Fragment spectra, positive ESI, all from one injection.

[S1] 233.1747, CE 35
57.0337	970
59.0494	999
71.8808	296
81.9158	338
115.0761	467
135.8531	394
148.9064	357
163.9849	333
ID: Ion formula probably C12H25O4+. Retention 19.8 min.
Peak formulas, by exact mass: 57.0337 C3H5O+ (C9H20O3 lost); 59.0494 C3H7O+ (C9H18O3 lost); 115.0761 C6H11O2+ (C6H14O2 lost)
Chance of each structure for C12H24O4 [M+H]+: 0.06 1-(2-propan-2-yloxypropoxy)propan-2-yl propanoate, CCC(=O)OC(C)COCC(C)OC(C)C; 0.04 CCC(O)C(C)C(=O)OCCCCC(C)O (in silico); 0.90 something else

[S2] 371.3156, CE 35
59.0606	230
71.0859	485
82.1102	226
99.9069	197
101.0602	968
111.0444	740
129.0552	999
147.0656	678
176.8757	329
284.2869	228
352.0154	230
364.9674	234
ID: [M+H]+ of C22H42O4, probably Di(2-ethylhexyl) adipate, CCCCC(CC)COC(=O)CCCCC(=O)OCC(CC)CCCC. Likely class: Fatty Acyls. Retention 19.8 min.
Peak formulas, by exact mass: 71.0859 C5H11+; 101.0602 C5H9O2+; 111.0444 C6H7O2+; 129.0552 C6H9O3+; 147.0656 C6H11O4+
Chance of each structure for C22H42O4 [M+H]+: 0.85 Di(2-ethylhexyl) adipate, CCCCC(CC)COC(=O)CCCCC(=O)OCC(CC)CCCC; 0.15 something else

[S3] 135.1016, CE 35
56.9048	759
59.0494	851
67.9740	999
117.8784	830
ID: Ion C6H15O3+, likely [M+H]+ of C6H14O3; structure open. Much of the strong signal is not assigned to this ion. Retention 19.8 min.

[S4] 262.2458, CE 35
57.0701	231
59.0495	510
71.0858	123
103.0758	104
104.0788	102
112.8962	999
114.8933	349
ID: Composition C15H33O3+; not identified further. What was isolated is the M+1 isotope of that ion. Retention 19.8 min.

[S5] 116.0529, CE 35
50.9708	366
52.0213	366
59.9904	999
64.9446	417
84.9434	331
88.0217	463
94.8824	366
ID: Ion C5H10NS+, likely [M+H]+ of C5H9NS; structure open. Retention 19.8 min.

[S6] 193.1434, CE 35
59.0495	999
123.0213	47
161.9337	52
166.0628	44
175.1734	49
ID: Ion C9H21O4+, likely [M+H]+ of C9H20O4; structure open. Retention 19.8 min.
Peak formulas, by exact mass: 59.0495 C3H7O+ (C6H14O3 lost)

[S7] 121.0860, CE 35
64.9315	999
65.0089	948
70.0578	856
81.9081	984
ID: Ion formula probably C5H13O3+. Much of the strong signal is not assigned to this ion. Retention 19.8 min.

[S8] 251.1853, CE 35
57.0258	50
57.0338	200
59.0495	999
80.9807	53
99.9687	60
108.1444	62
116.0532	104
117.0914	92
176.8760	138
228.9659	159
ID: Tentatively Tetrapropylene glycol, CC(O)COC(C)COC(C)COC(C)CO (C12H26O5, [M+H]+). This scan alone may not settle the call. Retention 19.8 min.
Peak formulas, by exact mass: 57.0338 C3H5O+ (C9H22O4 lost); 59.0495 C3H7O+ (C9H20O4 lost); 117.0914 C6H13O2+ (C6H14O3 lost)
Chance of each structure for C12H26O5 [M+H]+: 0.64 Tetrapropylene glycol, CC(O)COC(C)COC(C)COC(C)CO; 0.36 something else

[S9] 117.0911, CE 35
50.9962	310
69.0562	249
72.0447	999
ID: Composition C6H13O2+; not identified further. Much of the strong signal is not assigned to this ion. Retention 19.8 min.

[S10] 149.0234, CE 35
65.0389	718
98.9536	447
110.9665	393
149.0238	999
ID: Composition C8H5O3+; not identified further. Retention 19.8 min.

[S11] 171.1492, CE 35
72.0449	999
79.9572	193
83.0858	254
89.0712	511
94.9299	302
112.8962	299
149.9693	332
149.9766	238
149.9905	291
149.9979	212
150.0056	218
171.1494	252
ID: Composition C9H19N2O+; not identified further. This scan alone may not settle the call. Much of the strong signal is not assigned to this ion. Retention 19.8 min.

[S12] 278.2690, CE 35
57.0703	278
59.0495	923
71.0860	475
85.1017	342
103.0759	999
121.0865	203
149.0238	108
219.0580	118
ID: [M+NH4]+ of C15H32O3; a weak lead is 1-[2-(2-methoxyethoxy)ethoxy]decane, CCCCCCCCCCOCCOCCOC or something close to it. Likely class: Organooxygen compounds. Retention 19.8 min.
Peak formulas, by exact mass: 57.0703 C4H9+; 59.0495 C3H7O+; 71.0860 C5H11+; 85.1017 C6H13+ (C9H23NO3 lost); 103.0759 C5H11O2+ (C10H25NO lost); 121.0865 C5H13O3+ (C10H23N lost)
Chance of each structure for C15H32O3 [M+NH4]+: 0.52 1-[2-(2-methoxyethoxy)ethoxy]decane, CCCCCCCCCCOCCOCCOC; 0.04 2-(1-decoxypropan-2-yloxy)ethanol, CCCCCCCCCCOCC(C)OCCO; 0.44 something else

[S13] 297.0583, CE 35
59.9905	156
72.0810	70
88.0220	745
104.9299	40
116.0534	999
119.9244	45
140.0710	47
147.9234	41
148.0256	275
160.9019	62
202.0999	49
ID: Ion formula probably C9H17N2O5S2+. Retention 19.8 min.
Peak formulas, by exact mass: 59.9905 CH2NS+; 72.0810 C4H10N+; 88.0220 C3H6NS+; 116.0534 C5H10NS+ (C4H7NO5S lost); 140.0710 C7H10NO2+ (C2H7NO3S2 lost)

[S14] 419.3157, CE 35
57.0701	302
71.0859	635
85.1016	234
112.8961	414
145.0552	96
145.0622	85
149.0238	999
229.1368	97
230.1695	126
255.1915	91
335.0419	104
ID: Unassigned. Retention 19.8 min.

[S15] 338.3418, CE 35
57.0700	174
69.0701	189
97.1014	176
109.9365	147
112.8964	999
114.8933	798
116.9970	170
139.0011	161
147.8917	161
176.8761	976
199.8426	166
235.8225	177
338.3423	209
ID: Composition C22H44NO+; not identified further. Another ion of the same compound would help confirm this. Much of the strong signal is not assigned to this ion. Retention 19.8 min.

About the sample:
Organism or sample type: Vibrio cholerae
Acquired on: Thermo Fusion Orbitrap
Method: hilic pos
Strain: N16961 background
Material: bacterial cells
This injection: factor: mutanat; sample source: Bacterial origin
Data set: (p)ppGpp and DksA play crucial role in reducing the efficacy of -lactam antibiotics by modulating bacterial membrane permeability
